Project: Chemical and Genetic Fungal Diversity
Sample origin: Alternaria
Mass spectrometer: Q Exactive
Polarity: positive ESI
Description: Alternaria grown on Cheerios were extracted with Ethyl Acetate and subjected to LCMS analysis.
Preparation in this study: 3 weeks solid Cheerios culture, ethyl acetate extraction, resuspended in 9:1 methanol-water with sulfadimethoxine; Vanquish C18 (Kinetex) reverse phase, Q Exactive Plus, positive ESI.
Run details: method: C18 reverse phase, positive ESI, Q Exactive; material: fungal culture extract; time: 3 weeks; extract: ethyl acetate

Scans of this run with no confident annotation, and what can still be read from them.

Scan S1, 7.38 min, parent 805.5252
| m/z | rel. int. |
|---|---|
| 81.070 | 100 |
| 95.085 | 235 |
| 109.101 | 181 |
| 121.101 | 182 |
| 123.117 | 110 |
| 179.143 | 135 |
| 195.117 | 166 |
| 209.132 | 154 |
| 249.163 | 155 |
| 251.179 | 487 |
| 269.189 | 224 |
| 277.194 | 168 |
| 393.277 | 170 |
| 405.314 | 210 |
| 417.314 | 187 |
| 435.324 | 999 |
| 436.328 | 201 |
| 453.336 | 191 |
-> Fragments with one fitting formula: 123.117 C9H15+, 121.101 C9H13+, 109.101 C8H13+, 95.085 C7H11+, 81.070 C6H9+.

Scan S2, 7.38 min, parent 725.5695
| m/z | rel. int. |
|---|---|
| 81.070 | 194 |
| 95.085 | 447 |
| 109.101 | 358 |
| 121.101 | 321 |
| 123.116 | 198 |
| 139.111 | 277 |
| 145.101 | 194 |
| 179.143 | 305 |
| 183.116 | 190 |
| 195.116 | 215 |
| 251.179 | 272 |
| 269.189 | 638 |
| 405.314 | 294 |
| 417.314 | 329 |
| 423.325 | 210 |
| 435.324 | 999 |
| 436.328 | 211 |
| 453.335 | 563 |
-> Ranked ion formulas (unconfirmed): C46H77O6+ (score 0.74, explains 91%). Top candidate: [M+H]+ of C46H76O6. Under C46H77O6+: main product ions: 453.335 C30H45O3+, 435.324 C30H43O2+, 423.325 C29H43O2+, 405.314 C29H41O+, 269.189 C19H25O+, 251.179 C19H23+, 195.116 C15H15+, 183.116 C14H15+, 179.143 C12H19O+, 145.101 C11H13+, 139.111 C9H15O+, 123.116 C9H15+, 121.101 C9H13+, 109.101 C8H13+, 95.085 C7H11+, 81.070 C6H9+.

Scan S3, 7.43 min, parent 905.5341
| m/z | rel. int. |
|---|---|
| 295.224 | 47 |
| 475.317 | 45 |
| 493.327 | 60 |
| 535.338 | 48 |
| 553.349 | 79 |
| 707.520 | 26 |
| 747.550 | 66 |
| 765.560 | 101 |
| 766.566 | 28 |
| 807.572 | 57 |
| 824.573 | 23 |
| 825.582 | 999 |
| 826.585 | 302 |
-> [M+Na]+ of C48H82O12S; a weak lead is CC(=O)OC1C(O)C2=C(CCC3C2(C)CC(OC(=O)CCCCCCCCCCCCCCCO)C(OS(=O)(=O)O)C3(C)C)C2CCC(C(C)CCC3(C(C)(C)O)CO3)C21C or something close to it.
Candidates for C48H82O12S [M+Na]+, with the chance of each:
CC(=O)OC1C(O)C2=C(CCC3C2(C)CC(OC(=O)CCCCCCCCCCCCCCCO)C(OS(=O)(=O)O)C3(C)C)C2CCC(C(C)CCC3(C(C)(C)O)CO3)C21C (0.36)
CCCCCCCC(O)CCCCCCCC(=O)OC1CC2(C)C3=C(CCC2C(C)(C)C1OS(=O)(=O)O)C1CCC(C(C)CCC2(C(C)(C)O)CO2)C1(C)C(OC(C)=O)C3O (0.07)
other (0.57)
Annotated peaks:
295.224 C16H32NaO3+
475.317 C30H44NaO3+
493.327 C30H46NaO4+
535.338 C32H48NaO5+
553.349 C32H50NaO6+
747.550 C46H76NaO6+
765.560 C46H78NaO7+
807.572 C48H80NaO8+ (loss of H2O4S)
825.582 C48H82NaO9+ (loss of SO3)

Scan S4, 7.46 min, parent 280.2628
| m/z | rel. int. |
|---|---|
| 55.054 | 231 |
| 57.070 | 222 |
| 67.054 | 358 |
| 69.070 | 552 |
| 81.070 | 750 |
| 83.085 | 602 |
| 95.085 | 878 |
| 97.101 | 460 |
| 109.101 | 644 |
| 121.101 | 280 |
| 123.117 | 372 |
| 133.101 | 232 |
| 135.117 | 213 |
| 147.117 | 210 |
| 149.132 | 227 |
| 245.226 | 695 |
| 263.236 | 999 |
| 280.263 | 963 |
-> A weak lead: FA 18:2 amide, C18H33NO, [M+H]+.
Annotated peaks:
55.054 C4H7+
57.070 C4H9+
67.054 C5H7+
69.070 C5H9+
81.070 C6H9+
83.085 C6H11+
95.085 C7H11+
97.101 C7H13+
109.101 C8H13+
121.101 C9H13+
123.117 C9H15+
133.101 C10H13+
135.117 C10H15+
147.117 C11H15+
149.132 C11H17+
245.226 C18H29+ (loss of H2O + NH3)
263.236 C18H31O+ (loss of NH3)
280.263 C18H34NO+ (precursor)

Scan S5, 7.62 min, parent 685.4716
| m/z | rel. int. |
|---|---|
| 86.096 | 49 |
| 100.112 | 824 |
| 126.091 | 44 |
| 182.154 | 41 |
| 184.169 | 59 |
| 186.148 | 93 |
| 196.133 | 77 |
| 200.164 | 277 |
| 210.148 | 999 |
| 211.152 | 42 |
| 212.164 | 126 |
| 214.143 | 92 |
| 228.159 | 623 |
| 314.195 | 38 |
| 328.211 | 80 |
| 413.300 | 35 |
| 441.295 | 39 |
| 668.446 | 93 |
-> Likely formula C35H61N3O9 ([M+NH4]+, ion C35H65N4O9+).
Candidates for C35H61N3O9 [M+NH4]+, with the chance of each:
Enniatin A1, CCC(C)C1C(=O)OC(C(C)C)C(=O)N(C)C(C(C)CC)C(=O)OC(C(C)C)C(=O)N(C)C(C(C)C)C(=O)OC(C(C)C)C(=O)N1C (0.10)
CCC(C)C1C(=O)OC(C(C)C)C(=O)N(C)C(CC(C)C)C(=O)OC(C(C)C)C(=O)N(C)C(C(C)C)C(=O)OC(C(C)C)C(=O)N1C (0.03)
other (0.87)
Annotated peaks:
86.096 C5H12N+
100.112 C6H14N+
126.091 C7H12NO+
182.154 C11H20NO+
184.169 C11H22NO+
186.148 C10H20NO2+
196.133 C11H18NO2+
200.164 C11H22NO2+
210.148 C12H20NO2+
212.164 C12H22NO2+
214.143 C11H20NO3+
228.159 C12H22NO3+
328.211 C17H30NO5+
668.446 C35H62N3O9+ (loss of NH3)

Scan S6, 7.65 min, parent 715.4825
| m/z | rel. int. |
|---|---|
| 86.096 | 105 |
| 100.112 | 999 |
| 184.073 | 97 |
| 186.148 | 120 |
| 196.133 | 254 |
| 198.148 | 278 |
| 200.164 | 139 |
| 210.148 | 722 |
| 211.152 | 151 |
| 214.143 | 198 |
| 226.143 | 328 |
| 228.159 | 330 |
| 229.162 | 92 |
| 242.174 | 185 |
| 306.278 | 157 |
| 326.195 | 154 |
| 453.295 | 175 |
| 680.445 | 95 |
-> Likely formula C36H63N3O10 ([M+NH4]+, ion C36H67N4O10+).
Annotated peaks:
86.096 C5H12N+
100.112 C6H14N+
186.148 C10H20NO2+
196.133 C11H18NO2+
198.148 C11H20NO2+
200.164 C11H22NO2+
210.148 C12H20NO2+
214.143 C11H20NO3+
226.143 C12H20NO3+
228.159 C12H22NO3+
242.174 C13H24NO3+
306.278 C20H36NO+
326.195 C17H28NO5+
453.295 C24H41N2O6+
680.445 C36H62N3O9+ (loss of H2O + NH3)

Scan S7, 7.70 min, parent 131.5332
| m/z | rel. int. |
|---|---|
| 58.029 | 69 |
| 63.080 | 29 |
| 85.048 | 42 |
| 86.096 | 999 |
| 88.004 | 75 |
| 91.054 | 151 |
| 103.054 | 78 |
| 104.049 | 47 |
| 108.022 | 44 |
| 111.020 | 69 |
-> No annotation.

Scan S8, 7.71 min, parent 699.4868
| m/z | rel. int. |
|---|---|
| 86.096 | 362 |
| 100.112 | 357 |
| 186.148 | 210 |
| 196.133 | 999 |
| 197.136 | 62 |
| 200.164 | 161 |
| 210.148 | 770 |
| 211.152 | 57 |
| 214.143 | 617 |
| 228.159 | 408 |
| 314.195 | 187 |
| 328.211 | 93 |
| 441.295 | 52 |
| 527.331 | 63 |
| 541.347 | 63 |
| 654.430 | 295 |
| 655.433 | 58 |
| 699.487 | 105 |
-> Best ion formula, uncertain: C36H67N4O9+.
Annotated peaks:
86.096 C5H12N+
100.112 C6H14N+
186.148 C10H20NO2+
196.133 C11H18NO2+
200.164 C11H22NO2+
210.148 C12H20NO2+
214.143 C11H20NO3+
228.159 C12H22NO3+
314.195 C16H28NO5+
328.211 C17H30NO5+
441.295 C23H41N2O6+
527.331 C27H47N2O8+
541.347 C28H49N2O8+
654.430 C34H60N3O9+ (loss of C2H7N)
699.487 C36H67N4O9+ (precursor)

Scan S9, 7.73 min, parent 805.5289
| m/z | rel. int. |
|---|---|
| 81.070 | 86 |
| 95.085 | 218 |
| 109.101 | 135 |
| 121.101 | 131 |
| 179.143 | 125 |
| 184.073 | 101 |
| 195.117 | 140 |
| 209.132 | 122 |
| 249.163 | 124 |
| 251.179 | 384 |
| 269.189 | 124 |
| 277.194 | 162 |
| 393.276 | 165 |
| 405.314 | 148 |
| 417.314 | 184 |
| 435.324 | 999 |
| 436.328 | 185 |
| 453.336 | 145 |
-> Fragments with one fitting formula: 121.101 C9H13+, 109.101 C8H13+, 95.085 C7H11+, 81.070 C6H9+.

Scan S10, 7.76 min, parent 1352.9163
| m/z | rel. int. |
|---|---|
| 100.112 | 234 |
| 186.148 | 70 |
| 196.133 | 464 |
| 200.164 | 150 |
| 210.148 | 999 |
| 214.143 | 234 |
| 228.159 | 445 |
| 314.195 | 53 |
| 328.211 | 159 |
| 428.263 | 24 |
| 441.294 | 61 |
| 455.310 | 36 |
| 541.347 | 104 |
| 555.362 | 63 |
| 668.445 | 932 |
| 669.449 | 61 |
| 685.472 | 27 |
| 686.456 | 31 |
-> [2M+NH4]+ of C35H61N3O9; a weak lead is CCC(C)C1C(=O)OC(C(C)C)C(=O)N(C)C(CC(C)C)C(=O)OC(C(C)C)C(=O)N(C)C(C(C)C)C(=O)OC(C(C)C)C(=O)N1C or something close to it. Another ion of the same compound would help confirm this.
Annotated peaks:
100.112 C6H14N+
186.148 C10H20NO2+
196.133 C11H18NO2+
200.164 C11H22NO2+
210.148 C12H20NO2+
214.143 C11H20NO3+
228.159 C12H22NO3+
314.195 C16H28NO5+
328.211 C17H30NO5+
441.294 C23H41N2O6+

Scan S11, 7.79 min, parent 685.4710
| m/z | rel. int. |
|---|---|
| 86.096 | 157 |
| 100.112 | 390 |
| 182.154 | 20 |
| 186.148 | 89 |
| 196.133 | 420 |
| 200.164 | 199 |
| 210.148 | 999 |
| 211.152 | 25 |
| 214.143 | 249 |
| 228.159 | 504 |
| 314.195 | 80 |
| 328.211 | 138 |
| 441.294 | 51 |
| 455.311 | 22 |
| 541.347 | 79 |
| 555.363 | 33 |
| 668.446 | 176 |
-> Likely formula C35H61N3O9 ([M+NH4]+, ion C35H65N4O9+).
Candidates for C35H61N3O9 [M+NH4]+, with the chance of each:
Enniatin A1, CCC(C)C1C(=O)OC(C(C)C)C(=O)N(C)C(C(C)CC)C(=O)OC(C(C)C)C(=O)N(C)C(C(C)C)C(=O)OC(C(C)C)C(=O)N1C (0.10)
CCC(C)C1C(=O)OC(C(C)C)C(=O)N(C)C(CC(C)C)C(=O)OC(C(C)C)C(=O)N(C)C(C(C)C)C(=O)OC(C(C)C)C(=O)N1C (0.03)
other (0.87)
Annotated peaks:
86.096 C5H12N+
100.112 C6H14N+
186.148 C10H20NO2+
196.133 C11H18NO2+
200.164 C11H22NO2+
210.148 C12H20NO2+
214.143 C11H20NO3+
228.159 C12H22NO3+
314.195 C16H28NO5+
328.211 C17H30NO5+
441.294 C23H41N2O6+
541.347 C28H49N2O8+
668.446 C35H62N3O9+ (loss of NH3)

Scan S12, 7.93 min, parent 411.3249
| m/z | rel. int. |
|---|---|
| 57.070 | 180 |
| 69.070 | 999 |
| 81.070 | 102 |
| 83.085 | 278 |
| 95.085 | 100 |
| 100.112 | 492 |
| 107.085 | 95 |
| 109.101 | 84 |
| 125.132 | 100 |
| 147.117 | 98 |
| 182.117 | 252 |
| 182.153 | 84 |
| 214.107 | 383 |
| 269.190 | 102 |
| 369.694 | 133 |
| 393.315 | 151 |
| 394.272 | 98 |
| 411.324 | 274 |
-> The ion is C28H43O2+. This scan alone may not settle the call.
Annotated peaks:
57.070 C4H9+
69.070 C5H9+
81.070 C6H9+
83.085 C6H11+
95.085 C7H11+
107.085 C8H11+
109.101 C8H13+
125.132 C9H17+
147.117 C11H15+
269.190 C19H25O+
393.315 C28H41O+ (loss of H2O)
411.324 C28H43O2+ (precursor)

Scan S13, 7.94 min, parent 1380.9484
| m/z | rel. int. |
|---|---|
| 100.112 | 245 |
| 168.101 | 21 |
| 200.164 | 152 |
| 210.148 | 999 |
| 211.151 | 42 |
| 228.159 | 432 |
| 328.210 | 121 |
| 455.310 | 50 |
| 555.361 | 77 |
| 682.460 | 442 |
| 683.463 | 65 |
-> [2M+NH4]+ of C36H63N3O9; a weak lead is Enniatin A, CCC(C)C1C(=O)OC(C(C)C)C(=O)N(C)C(C(C)CC)C(=O)OC(C(C)C)C(=O)N(C)C(C(C)CC)C(=O)OC(C(C)C)C(=O)N1C or something close to it. Another ion of the same compound would help confirm this.
Annotated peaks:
100.112 C6H14N+
200.164 C11H22NO2+
210.148 C12H20NO2+
228.159 C12H22NO3+
328.210 C17H30NO5+
455.310 C24H43N2O6+

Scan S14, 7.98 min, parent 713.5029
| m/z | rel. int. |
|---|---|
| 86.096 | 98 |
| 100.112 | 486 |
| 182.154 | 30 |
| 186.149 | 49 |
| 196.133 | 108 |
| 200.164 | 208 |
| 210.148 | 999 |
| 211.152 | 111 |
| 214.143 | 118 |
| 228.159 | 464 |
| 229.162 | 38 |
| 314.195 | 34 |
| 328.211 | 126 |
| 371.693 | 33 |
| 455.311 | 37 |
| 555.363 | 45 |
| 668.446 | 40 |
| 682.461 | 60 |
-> Likely formula C37H65N3O9 ([M+NH4]+, ion C37H69N4O9+). Likely class: Peptidomimetics. This scan alone may not settle the call.
Candidates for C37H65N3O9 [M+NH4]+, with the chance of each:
CCC(C)C1C(=O)OC(C(C)C)C(=O)N(C)C(C(C)CC)C(=O)OC(C(C)C)C(=O)N(C)C(C(C)CC)C(=O)OC(CC(C)C)C(=O)N1C (in silico) (0.06)
CCC(C)C1OC(=O)C(C(C)C)N(C)C(=O)C(C(C)CC)OC(=O)C(C(C)C)N(C)C(=O)C(C(C)CC)OC(=O)C(CC(C)C)N(C)C1=O (0.04)
other (0.90)
Annotated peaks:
86.096 C5H12N+
100.112 C6H14N+
186.149 C10H20NO2+
196.133 C11H18NO2+
200.164 C11H22NO2+
210.148 C12H20NO2+
214.143 C11H20NO3+
228.159 C12H22NO3+
328.211 C17H30NO5+
555.363 C29H51N2O8+
682.461 C36H64N3O9+ (loss of CH5N)

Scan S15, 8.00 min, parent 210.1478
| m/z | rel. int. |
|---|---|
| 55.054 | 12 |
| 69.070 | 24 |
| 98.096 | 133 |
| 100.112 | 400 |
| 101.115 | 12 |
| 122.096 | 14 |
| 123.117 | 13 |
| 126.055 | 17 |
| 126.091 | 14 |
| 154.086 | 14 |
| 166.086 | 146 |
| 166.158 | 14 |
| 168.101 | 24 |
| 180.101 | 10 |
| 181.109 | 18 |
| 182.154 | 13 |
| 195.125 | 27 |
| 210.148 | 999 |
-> Best ion formula, uncertain: C12H20NO2+.
Annotated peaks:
69.070 C5H9+
98.096 C6H12N+
100.112 C6H14N+
126.055 C6H8NO2+ (loss of C6H12)
166.086 C9H12NO2+ (loss of C3H8)
168.101 C9H14NO2+ (loss of C3H6)
210.148 C12H20NO2+ (precursor)

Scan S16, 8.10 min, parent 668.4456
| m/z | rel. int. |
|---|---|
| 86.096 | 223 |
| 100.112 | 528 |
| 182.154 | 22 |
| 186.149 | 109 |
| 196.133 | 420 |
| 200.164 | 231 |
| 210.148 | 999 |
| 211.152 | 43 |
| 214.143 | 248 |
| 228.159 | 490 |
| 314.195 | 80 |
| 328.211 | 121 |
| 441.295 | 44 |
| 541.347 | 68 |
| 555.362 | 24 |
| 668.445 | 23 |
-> [M+H]+ of C35H61N3O9; a weak lead is CCC(C)C1C(=O)OC(C(C)C)C(=O)N(C)C(CC(C)C)C(=O)OC(C(C)C)C(=O)N(C)C(C(C)C)C(=O)OC(C(C)C)C(=O)N1C or something close to it.
Candidates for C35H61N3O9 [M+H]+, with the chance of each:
Enniatin A1, CCC(C)C1C(=O)OC(C(C)C)C(=O)N(C)C(C(C)CC)C(=O)OC(C(C)C)C(=O)N(C)C(C(C)C)C(=O)OC(C(C)C)C(=O)N1C (0.30)
CCC(C)C1C(=O)OC(C(C)C)C(=O)N(C)C(CC(C)C)C(=O)OC(C(C)C)C(=O)N(C)C(C(C)C)C(=O)OC(C(C)C)C(=O)N1C (0.07)
Enniatin E, CCC(C)C1C(=O)OC(C(C)C)C(=O)N(C)C(C(C)C)C(=O)OC(C(C)C)C(=O)N(C)C(CC(C)C)C(=O)OC(C(C)C)C(=O)N1C (0.04)
CCC(C)C1C(=O)OC(C(C)C)C(=O)N(C)C(C(C)C)C(=O)OC(C(C)C)C(=O)N(C)C(C(C)C)C(=O)OC(CC(C)C)C(=O)N1C (0.03)
other (0.56)
Annotated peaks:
86.096 C5H12N+
100.112 C6H14N+
186.149 C10H20NO2+
196.133 C11H18NO2+
200.164 C11H22NO2+
210.148 C12H20NO2+
214.143 C11H20NO3+
228.159 C12H22NO3+
314.195 C16H28NO5+
328.211 C17H30NO5+
441.295 C23H41N2O6+
541.347 C28H49N2O8+
668.445 C35H62N3O9+ (precursor)

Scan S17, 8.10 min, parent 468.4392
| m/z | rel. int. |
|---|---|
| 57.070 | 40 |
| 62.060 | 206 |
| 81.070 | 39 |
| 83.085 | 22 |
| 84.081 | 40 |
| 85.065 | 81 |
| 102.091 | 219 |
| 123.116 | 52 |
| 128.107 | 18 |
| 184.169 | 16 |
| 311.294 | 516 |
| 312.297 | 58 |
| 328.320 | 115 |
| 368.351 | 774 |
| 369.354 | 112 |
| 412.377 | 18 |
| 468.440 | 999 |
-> [M+H]+ of C29H57NO3; probably CCCCCCCCCCCCCCCCCC(=O)OCCN1C(C)(C)CC(O)CC1(C)C or a near isomer. Likely class: Fatty Acyls.
Candidates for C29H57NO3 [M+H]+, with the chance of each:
CCCCCCCCCCCCCCCCCC(=O)OCCN1C(C)(C)CC(O)CC1(C)C (0.71)
other (0.29)
Annotated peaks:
57.070 C4H9+
62.060 C2H8NO+
81.070 C6H9+
84.081 C5H10N+
85.065 C5H9O+
102.091 C5H12NO+
123.116 C9H15+
311.294 C20H39O2+
328.320 C20H42NO2+
368.351 C23H46NO2+
468.440 C29H58NO3+ (precursor)

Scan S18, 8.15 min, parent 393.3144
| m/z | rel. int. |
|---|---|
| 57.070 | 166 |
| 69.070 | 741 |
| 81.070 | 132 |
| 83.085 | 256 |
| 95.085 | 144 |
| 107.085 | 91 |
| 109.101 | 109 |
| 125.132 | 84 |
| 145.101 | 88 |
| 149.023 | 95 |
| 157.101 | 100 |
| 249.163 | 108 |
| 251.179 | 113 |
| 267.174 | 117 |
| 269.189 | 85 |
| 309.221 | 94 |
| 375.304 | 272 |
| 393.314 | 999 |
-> The ion is C28H41O+. This scan alone may not settle the call.
Annotated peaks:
57.070 C4H9+
69.070 C5H9+
81.070 C6H9+
83.085 C6H11+
95.085 C7H11+
107.085 C8H11+
109.101 C8H13+
125.132 C9H17+
145.101 C11H13+
157.101 C12H13+
249.163 C19H21+
251.179 C19H23+
267.174 C19H23O+
269.189 C19H25O+
309.221 C22H29O+ (loss of C6H12)
375.304 C28H39+ (loss of H2O)
393.314 C28H41O+ (precursor)

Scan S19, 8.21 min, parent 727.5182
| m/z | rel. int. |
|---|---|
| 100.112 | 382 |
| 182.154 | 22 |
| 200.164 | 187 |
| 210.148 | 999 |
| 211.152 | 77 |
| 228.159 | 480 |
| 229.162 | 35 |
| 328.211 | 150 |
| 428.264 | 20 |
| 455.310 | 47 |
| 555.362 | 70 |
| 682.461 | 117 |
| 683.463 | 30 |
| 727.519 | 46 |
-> Best ion formula, uncertain: C38H71N4O9+.
Annotated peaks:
100.112 C6H14N+
200.164 C11H22NO2+
210.148 C12H20NO2+
228.159 C12H22NO3+
328.211 C17H30NO5+
455.310 C24H43N2O6+
555.362 C29H51N2O8+
682.461 C36H64N3O9+ (loss of C2H7N)
727.519 C38H71N4O9+ (precursor)

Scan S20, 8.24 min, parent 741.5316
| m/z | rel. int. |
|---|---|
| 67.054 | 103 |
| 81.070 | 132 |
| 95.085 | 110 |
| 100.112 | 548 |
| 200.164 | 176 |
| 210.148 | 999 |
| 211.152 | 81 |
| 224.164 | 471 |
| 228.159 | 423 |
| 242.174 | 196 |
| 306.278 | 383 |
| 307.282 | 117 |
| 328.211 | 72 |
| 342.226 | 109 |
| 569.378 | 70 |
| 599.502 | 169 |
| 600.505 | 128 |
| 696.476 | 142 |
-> Likely formula C39H69N3O9 ([M+NH4]+, ion C39H73N4O9+).
Annotated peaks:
67.054 C5H7+
81.070 C6H9+
95.085 C7H11+
100.112 C6H14N+
200.164 C11H22NO2+
210.148 C12H20NO2+
224.164 C13H22NO2+
228.159 C12H22NO3+
242.174 C13H24NO3+
306.278 C20H36NO+
328.211 C17H30NO5+
342.226 C18H32NO5+
569.378 C30H53N2O8+
599.502 C37H65N3O3+•
696.476 C37H66N3O9+ (loss of C2H7N)

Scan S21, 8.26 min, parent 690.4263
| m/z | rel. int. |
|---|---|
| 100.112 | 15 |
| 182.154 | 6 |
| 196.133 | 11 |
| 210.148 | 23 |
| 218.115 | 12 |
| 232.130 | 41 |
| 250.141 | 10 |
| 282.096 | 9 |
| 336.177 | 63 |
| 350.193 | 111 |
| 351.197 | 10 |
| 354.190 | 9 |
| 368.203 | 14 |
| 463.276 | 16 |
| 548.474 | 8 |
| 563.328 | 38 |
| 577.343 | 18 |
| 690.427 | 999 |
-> Likely formula C35H61N3O9 ([M+Na]+, ion C35H61N3NaO9+). Likely class: Peptidomimetics.
Candidates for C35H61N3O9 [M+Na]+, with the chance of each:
Enniatin A1, CCC(C)C1C(=O)OC(C(C)C)C(=O)N(C)C(C(C)CC)C(=O)OC(C(C)C)C(=O)N(C)C(C(C)C)C(=O)OC(C(C)C)C(=O)N1C (0.33)
CCC(C)C1OC(=O)C(C(C)C)N(C)C(=O)C(C(C)C)OC(=O)C(CC(C)C)N(C)C(=O)C(C(C)C)OC(=O)C(C(C)C)N(C)C1=O (0.08)
CCC(C)C1C(=O)OC(C(C)C)C(=O)N(C)C(CC(C)C)C(=O)OC(C(C)C)C(=O)N(C)C(C(C)C)C(=O)OC(C(C)C)C(=O)N1C (0.06)
Enniatin E, CCC(C)C1C(=O)OC(C(C)C)C(=O)N(C)C(C(C)C)C(=O)OC(C(C)C)C(=O)N(C)C(CC(C)C)C(=O)OC(C(C)C)C(=O)N1C (0.05)
other (0.48)
Annotated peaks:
100.112 C6H14N+
182.154 C11H20NO+
196.133 C11H18NO2+
210.148 C12H20NO2+
218.115 C11H17NNaO2+
232.130 C12H19NNaO2+
250.141 C12H21NNaO3+
282.096 C13H16NO6+
354.190 C18H28NO6+
463.276 C23H40N2NaO6+
563.328 C28H48N2NaO8+
577.343 C29H50N2NaO8+
690.427 C35H61N3NaO9+ (precursor)

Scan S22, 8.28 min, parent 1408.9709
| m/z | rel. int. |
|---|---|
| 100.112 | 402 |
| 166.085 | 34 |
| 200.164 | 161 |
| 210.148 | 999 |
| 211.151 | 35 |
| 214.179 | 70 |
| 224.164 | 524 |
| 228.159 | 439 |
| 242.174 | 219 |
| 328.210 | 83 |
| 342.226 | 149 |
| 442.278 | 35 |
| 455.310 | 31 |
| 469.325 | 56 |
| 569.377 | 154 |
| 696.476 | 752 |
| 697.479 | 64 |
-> Likely formula C37H65N3O9 ([2M+NH4]+, ion C74H134N7O18+). Another ion of the same compound would help confirm this.
Annotated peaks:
100.112 C6H14N+
200.164 C11H22NO2+
210.148 C12H20NO2+
214.179 C12H24NO2+
224.164 C13H22NO2+
228.159 C12H22NO3+
242.174 C13H24NO3+
328.210 C17H30NO5+
342.226 C18H32NO5+
469.325 C25H45N2O6+

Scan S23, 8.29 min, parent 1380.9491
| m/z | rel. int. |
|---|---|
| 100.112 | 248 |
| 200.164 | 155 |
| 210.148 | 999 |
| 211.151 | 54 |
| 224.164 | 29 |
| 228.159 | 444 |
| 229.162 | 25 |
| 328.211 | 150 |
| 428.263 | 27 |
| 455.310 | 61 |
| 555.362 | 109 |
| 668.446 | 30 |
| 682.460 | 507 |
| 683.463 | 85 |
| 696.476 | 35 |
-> [2M+NH4]+ of C36H63N3O9; a weak lead is Enniatin A, CCC(C)C1C(=O)OC(C(C)C)C(=O)N(C)C(C(C)CC)C(=O)OC(C(C)C)C(=O)N(C)C(C(C)CC)C(=O)OC(C(C)C)C(=O)N1C or something close to it. Another ion of the same compound would help confirm this.
Annotated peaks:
100.112 C6H14N+
200.164 C11H22NO2+
210.148 C12H20NO2+
228.159 C12H22NO3+
328.211 C17H30NO5+

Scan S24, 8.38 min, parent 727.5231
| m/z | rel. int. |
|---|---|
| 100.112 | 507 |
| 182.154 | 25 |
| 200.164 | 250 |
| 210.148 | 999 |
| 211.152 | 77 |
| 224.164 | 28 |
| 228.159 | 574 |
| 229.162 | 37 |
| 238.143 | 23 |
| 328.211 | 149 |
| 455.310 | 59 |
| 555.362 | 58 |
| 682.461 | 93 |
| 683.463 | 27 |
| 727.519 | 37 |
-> Best ion formula, uncertain: C38H71N4O9+.
Annotated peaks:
100.112 C6H14N+
200.164 C11H22NO2+
210.148 C12H20NO2+
228.159 C12H22NO3+
328.211 C17H30NO5+
455.310 C24H43N2O6+
555.362 C29H51N2O8+
682.461 C36H64N3O9+ (loss of C2H7N)
727.519 C38H71N4O9+ (precursor)

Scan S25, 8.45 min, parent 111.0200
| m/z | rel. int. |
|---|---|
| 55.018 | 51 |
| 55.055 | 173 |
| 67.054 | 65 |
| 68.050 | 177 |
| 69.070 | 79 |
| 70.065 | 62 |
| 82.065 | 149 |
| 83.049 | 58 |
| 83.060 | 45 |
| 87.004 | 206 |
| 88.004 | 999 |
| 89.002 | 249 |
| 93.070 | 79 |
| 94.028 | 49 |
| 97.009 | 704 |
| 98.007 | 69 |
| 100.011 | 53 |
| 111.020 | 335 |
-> Fragments with one fitting formula: 55.018 C3H3O+.
